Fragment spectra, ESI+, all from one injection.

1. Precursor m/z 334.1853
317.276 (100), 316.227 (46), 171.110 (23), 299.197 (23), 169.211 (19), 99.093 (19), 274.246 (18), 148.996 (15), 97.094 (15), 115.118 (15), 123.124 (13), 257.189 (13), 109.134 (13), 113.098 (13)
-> The ion is C15H28NO7+. This scan alone may not settle the call. Some main peaks are unassigned, so the spectrum may be mixed. Observed at 10.3 min.

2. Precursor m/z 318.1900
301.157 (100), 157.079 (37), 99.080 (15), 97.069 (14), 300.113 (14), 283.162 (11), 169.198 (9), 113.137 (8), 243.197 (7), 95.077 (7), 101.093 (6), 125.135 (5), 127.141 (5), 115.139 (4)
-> The ion is C15H28NO6+. This scan alone may not settle the call. Some main peaks are unassigned, so the spectrum may be mixed. Observed at 10.4 min.

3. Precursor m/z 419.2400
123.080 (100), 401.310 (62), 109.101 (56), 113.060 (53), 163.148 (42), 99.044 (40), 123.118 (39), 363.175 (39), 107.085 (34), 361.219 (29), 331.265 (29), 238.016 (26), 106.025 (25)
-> By mass alone: 163.148 C12H19+, 123.080 C8H11O+, 113.060 C6H9O2+, 109.101 C8H13+, 107.085 C8H11+, 99.044 C5H7O2+. Formula: undetermined. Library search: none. Observed at 10.4 min.

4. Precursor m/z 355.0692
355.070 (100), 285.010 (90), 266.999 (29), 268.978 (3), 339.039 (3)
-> Likely siloxane background ion. Estimated probability 0.95. Observed at 10.4 min.

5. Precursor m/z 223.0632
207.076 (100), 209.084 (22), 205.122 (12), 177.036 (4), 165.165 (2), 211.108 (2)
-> Likely siloxane background ion. This scan alone may not settle the call. Estimated probability 0.93. Observed at 10.4 min.

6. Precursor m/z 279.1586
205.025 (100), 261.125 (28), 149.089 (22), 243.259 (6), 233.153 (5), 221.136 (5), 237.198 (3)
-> The ion is C16H23O4+. This scan alone may not settle the call. Some main peaks are unassigned, so the spectrum may be mixed. Observed at 10.5 min.

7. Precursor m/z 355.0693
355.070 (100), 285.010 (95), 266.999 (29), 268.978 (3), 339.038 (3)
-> Likely siloxane background ion. Estimated probability 0.95. Observed at 10.6 min.

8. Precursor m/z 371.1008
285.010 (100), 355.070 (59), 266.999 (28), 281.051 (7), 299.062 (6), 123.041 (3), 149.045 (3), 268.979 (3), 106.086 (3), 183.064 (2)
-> Likely siloxane background ion. This scan alone may not settle the call. Estimated probability 0.93. Observed at 10.6 min.

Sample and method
Organism: Homo sapiens
MS platform: LTQ Orbitrap Velos
Preparation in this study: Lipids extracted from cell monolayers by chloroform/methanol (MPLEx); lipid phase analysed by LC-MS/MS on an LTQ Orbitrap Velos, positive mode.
Run details: time: 0 h; extract: chloroform/methanol lipid phase (MPLEx); method: lipidomics LC-MS/MS positive mode, LTQ Orbitrap Velos; material: hepatocarcinoma cell line cells; treatment: mock infection (no virus)
Data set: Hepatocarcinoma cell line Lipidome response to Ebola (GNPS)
